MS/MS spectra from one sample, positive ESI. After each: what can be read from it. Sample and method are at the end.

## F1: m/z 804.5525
86.097 7 C5H12N+
146.981 87 C2H5NaO4P+
151.147 2
164.992 7 C2H7NaO5P+
184.073 17
207.996 6 C3H8NNaO6P+
263.238 4
465.238 9
502.333 4
525.312 3
599.505 36
600.507 12
601.509 3
616.515 3
621.486 76
622.491 29
623.483 11
717.444 3
745.482 71
746.478 29 C41H72NaO8P+•
747.476 9 C40H71NNaO8P+•
804.554 100 precursor
A weak lead: PC 36:4, C44H80NO8P, [M+Na]+. It comes off at 9.5 min.

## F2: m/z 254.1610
98.056 4
120.079 5
122.095 5 C8H12N+
125.069 26
135.067 6
136.075 7 C8H10NO+
167.117 33 C9H15N2O+ (loss of C2H5N3O)
194.127 4 C10H16N3O+ (loss of CH4N2O)
195.111 100
196.114 9
254.160 11 precursor
[M+H]+ of C11H19N5O2; a weak lead is Verpacamide A, NC(N)=NCCCC1NC(=O)C2CCCN2C1=O or something close to it. Class: Carboxylic acids and derivatives. It comes off at 0.4 min.
Ranked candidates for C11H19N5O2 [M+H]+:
  Verpacamide A, NC(N)=NCCCC1NC(=O)C2CCCN2C1=O, p=0.68
  other, p=0.32

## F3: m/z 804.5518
86.096 6 C5H12N+
109.099 2
146.981 83 C2H5NaO4P+
164.990 6
184.073 17
207.998 3
263.238 5
443.251 2
465.239 5 C25H38O6P+
466.241 3
502.333 2
524.308 4
525.309 3
575.516 2
599.501 27
600.508 12
601.508 3
621.486 76
622.489 35
623.500 5
718.441 2
745.478 63 C41H71NaO8P+ (loss of C3H9N)
746.483 31
747.479 6
804.553 100 precursor
A weak lead: PC 36:4, C44H80NO8P, [M+Na]+. It comes off at 9.5 min.

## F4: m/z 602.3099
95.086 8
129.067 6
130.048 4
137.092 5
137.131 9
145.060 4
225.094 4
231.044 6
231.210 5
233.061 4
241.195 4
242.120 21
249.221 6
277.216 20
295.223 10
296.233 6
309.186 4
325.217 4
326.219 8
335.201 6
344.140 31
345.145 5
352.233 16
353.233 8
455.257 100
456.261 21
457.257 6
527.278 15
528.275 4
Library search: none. Formula: undetermined. Losses from the precursor: C2H5NO2 to 527.278. Fragments with one fitting formula: 137.131 C10H17+, 95.086 C7H11+. It comes off at 5.5 min.

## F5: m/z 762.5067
120.965 15
164.007 25 C2H8NNaO4P+
184.072 100
185.075 4
439.223 3
599.503 14 C39H67O4+
600.506 8
621.484 26
622.494 13
623.488 4
719.461 14 C39H69NaO8P+ (loss of C2H5N)
720.464 6
760.587 8
762.508 22 precursor
Tentative composition C41H74NNaO8P+. Class: Glycerophospholipids. It comes off at 8.4 min.

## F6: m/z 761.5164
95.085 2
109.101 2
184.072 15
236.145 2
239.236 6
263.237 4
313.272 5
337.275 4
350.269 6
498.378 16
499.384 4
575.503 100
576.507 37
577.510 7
Probably PS 34:2, C40H74NO10P, as [M+H]+. The selected precursor is its M+1 isotope peak. It comes off at 10.1 min.

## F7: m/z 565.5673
281.296 14
282.279 100 C18H36NO+
283.284 27
299.303 21 C18H39N2O+
300.308 8
309.324 16 C20H41N2+
310.310 92 C20H40NO+
311.312 33
327.338 26 C20H43N2O+
328.337 5
565.570 9 precursor
[M+H]+ of C36H72N2O2; a weak lead is N-[2-(hexadecanoylamino)ethyl]octadecanamide, CCCCCCCCCCCCCCCCCC(=O)NCCNC(=O)CCCCCCCCCCCCCCC or something close to it. Class: Fatty Acyls. It comes off at 9.1 min.
Ranked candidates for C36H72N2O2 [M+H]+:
  N-[2-(hexadecanoylamino)ethyl]octadecanamide, CCCCCCCCCCCCCCCCCC(=O)NCCNC(=O)CCCCCCCCCCCCCCC, p=0.43
  other, p=0.57

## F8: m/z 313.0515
95.062 5
102.009 6 C4H5ClN+
104.006 3
108.042 5
112.982 3
114.010 4
122.071 15 C6H8N3+
123.078 17 C6H9N3+•
124.086 82 C6H10N3+
125.087 8
126.009 13 C6H5ClN+
127.016 5
128.010 3
131.001 3
142.004 100 C6H5ClNO+
143.013 3
144.003 28
186.031 25 C8H9ClNO2+
189.973 28 C6H5ClNO2S+
191.969 12
204.042 64
205.045 7
211.096 19 C12H11N4+
212.106 7
213.113 5 C12H13N4+ (loss of HClO2S)
247.077 4
313.052 15 precursor
[M+H]+ of C12H13ClN4O2S; best candidate, uncertain: Cc1cc(C)nc(NS(=O)(=O)c2ccc(N)c(Cl)c2)n1. Class: Benzene and substituted derivatives. It comes off at 4.2 min.
Ranked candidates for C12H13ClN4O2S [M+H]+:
  Cc1cc(C)nc(NS(=O)(=O)c2ccc(N)c(Cl)c2)n1, p=0.65
  Cc1cc(C)nc(NS(=O)(=O)c2ccc(N)cc2Cl)n1, p=0.05
  other, p=0.30

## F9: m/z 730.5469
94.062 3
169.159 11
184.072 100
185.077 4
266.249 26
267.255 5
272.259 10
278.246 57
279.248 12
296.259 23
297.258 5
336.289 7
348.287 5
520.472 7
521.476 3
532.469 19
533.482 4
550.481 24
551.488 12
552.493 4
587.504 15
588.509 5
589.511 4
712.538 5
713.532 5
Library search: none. Formula: undetermined. Losses from the precursor: C6H12O6 to 550.481. Fragments with one fitting formula: 169.159 C11H21O+. It comes off at 9.3 min.

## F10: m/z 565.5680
281.293 17 C18H37N2+
282.278 100 C18H36NO+
283.282 20
299.304 22 C18H39N2O+
309.327 14 C20H41N2+
310.311 98
311.313 21
327.336 22 C20H43N2O+
328.339 4
565.563 5 precursor
[M+H]+ of C36H72N2O2; a weak lead is N-[2-(hexadecanoylamino)ethyl]octadecanamide, CCCCCCCCCCCCCCCCCC(=O)NCCNC(=O)CCCCCCCCCCCCCCC or something close to it. Class: Fatty Acyls. It comes off at 9.2 min.
Ranked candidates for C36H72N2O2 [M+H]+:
  N-[2-(hexadecanoylamino)ethyl]octadecanamide, CCCCCCCCCCCCCCCCCC(=O)NCCNC(=O)CCCCCCCCCCCCCCC, p=0.43
  other, p=0.57

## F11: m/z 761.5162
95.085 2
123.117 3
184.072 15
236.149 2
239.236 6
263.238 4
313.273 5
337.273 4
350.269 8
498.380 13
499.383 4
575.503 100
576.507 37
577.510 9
Probably PS 34:2, C40H74NO10P, as [M+H]+. The selected precursor is its M+1 isotope peak. It comes off at 10.0 min.

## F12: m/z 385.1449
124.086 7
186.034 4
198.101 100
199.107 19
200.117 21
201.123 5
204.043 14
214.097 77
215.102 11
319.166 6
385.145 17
C18H21N6O2S+; most likely C18H20N6O2S as [M+H]+. No structure assigned. It comes off at 4.9 min.

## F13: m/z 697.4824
81.072 9
123.116 6 C9H15+
137.132 7 C10H17+
155.011 7
175.146 5
246.229 6
263.235 24 C18H31O+
337.274 17 C21H37O3+
599.504 100 C39H67O4+ (loss of H3PO4)
600.506 45
601.510 14
A weak lead: PA 36:4, C39H69O8P, [M+H]+. It comes off at 9.8 min.

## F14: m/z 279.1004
84.045 84 C4H6NO+
85.048 8
87.026 62 C4H7S+
88.030 4
89.022 5 C3H5O3+
102.053 5
104.052 100 C4H10NS+
124.076 8 C7H10NO+
130.050 31 C5H8NO3+
132.046 8 C5H10NOS+
150.056 21
151.060 6
163.036 4
170.062 33 C8H12NOS+
216.065 10
262.071 14
[M+H]+ of C10H18N2O5S; probably gamma-Glutamylmethionine, CSCCC(NC(=O)CCC(N)C(=O)O)C(=O)O or a near isomer. Class: Carboxylic acids and derivatives. It comes off at 0.6 min.
Ranked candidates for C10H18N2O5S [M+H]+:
  gamma-Glutamylmethionine, CSCCC(NC(=O)CCC(N)C(=O)O)C(=O)O, p=0.44
  NC(CCC(=O)NC(CCCS)C(=O)O)C(=O)O (in silico), p=0.04
  other, p=0.52

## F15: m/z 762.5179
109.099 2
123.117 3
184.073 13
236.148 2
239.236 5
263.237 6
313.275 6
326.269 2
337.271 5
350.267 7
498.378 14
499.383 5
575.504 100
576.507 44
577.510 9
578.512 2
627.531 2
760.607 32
A weak lead: PS 34:2, C40H74NO10P, [M+H]+. The selected precursor is its M+2 isotope peak. It comes off at 10.1 min.

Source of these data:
Source given for the study: food metagenome
MS platform: maXis
Preparation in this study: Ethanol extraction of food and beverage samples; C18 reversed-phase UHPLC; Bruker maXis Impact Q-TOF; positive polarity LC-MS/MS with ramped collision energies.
Material: food and beverage
Extract: ethanol
Method: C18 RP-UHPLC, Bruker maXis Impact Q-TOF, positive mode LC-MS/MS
Title: Global Foodomics dataset 3500
